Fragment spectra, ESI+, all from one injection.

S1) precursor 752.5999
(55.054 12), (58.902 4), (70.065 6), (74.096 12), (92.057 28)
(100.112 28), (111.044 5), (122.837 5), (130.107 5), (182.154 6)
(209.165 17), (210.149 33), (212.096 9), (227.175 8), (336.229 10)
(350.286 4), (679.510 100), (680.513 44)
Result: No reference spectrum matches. Formula: undetermined. Small ions: 111.044 C6H7O2+, 100.112 C6H14N+, 74.096 C4H12N+, 70.065 C4H8N+, 55.054 C4H7+. Elutes at 1661 s. CE 53.

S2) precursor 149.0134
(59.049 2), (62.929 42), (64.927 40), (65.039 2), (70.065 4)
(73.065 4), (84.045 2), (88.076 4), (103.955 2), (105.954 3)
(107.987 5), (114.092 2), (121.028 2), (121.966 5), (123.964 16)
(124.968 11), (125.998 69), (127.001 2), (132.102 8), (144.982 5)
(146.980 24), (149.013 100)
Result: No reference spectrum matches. Formula: undetermined. Elutes at 1667 s. CE 53.

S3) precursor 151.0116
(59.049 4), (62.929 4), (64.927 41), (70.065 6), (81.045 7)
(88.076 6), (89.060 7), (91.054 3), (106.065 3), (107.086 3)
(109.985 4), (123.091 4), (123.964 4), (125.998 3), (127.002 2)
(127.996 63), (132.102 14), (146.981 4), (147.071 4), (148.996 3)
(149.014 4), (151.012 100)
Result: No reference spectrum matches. Formula: undetermined. Elutes at 1667 s. CE 53.

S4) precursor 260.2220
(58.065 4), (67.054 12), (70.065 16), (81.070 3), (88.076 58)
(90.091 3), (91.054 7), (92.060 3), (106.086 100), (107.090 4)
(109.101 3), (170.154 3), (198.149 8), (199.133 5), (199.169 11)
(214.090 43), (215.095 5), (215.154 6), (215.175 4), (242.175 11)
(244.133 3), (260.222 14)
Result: Likely formula C14H29NO3 ([M+H]+, ion C14H30NO3+). Estimated probability 0.87. The spectrum may be mixed. Elutes at 1668 s. CE 53.
Ranked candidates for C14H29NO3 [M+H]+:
N,N-bis(2-hydroxyethyl)decanamide, CCCCCCCCCC(=O)N(CCO)CCO: 0.44
none of these: 0.56
Assigned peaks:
67.054: C5H7+
70.065: C4H8N+
88.076: C4H10NO+
91.054: C7H7+
106.086: C4H12NO2+
198.149: C11H20NO2+ loss of C3H10O
199.169: C12H23O2+ loss of C2H7NO
260.222: C14H30NO3+ (precursor)

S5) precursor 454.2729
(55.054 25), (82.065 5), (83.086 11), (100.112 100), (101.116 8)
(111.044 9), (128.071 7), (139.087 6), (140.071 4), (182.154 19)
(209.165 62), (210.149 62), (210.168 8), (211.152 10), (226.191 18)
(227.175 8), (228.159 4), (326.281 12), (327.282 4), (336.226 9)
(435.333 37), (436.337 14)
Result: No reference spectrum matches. Ranked ion formulas (unconfirmed): C23H40N3O4S+ (score 0.10, explains 75%). Small ions: 139.087 C7H11N2O+, 128.071 C6H10NO2+, 111.044 C6H7O2+, 100.112 C6H14N+, 83.086 C6H11+, 82.065 C5H8N+, 55.054 C4H7+. The spectrum may be mixed. Elutes at 1670 s. CE 53.

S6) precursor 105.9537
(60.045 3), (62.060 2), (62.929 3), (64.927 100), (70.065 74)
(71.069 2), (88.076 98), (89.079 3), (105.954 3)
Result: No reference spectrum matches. Formula: undetermined. Elutes at 1671 s. CE 53.

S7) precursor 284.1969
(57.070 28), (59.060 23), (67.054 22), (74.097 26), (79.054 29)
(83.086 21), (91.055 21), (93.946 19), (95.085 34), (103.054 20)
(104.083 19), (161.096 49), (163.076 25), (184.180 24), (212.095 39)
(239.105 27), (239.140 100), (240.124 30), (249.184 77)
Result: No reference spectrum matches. Ranked ion formulas (unconfirmed): C14H26N3O3+ (score 0.86, explains 71%). If right, neutral C14H25N3O3, [M+H]+. Under C14H26N3O3+: peaks explained: 239.140 C12H19N2O3+, 161.096 C11H13O+, 103.054 C8H7+, 95.085 C7H11+, 91.055 C7H7+, 83.086 C6H11+, 79.054 C6H7+, 74.097 C4H12N+, 67.054 C5H7+, 59.060 C2H7N2+, 57.070 C4H9+. Precursor loses C2H7N to 239.140. The spectrum may be mixed. Elutes at 1672 s. CE 53.

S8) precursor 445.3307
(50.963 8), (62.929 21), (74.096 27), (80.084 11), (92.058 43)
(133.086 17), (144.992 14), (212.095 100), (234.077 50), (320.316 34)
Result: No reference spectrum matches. Formula: undetermined. Small ions: 133.086 C6H13O3+, 74.096 C4H12N+. Elutes at 1673 s. CE 53.

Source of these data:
Mass spectrometer: Thermo Q Exactive Orbitrap
Method: MS/MS positive mode
Run type: pooled QC
Sample metadata: chromatography: HILIC; SeQuant ZIC-pHILIC (150 x 4.2 mm, 5 um); material: Cultured cells
Title: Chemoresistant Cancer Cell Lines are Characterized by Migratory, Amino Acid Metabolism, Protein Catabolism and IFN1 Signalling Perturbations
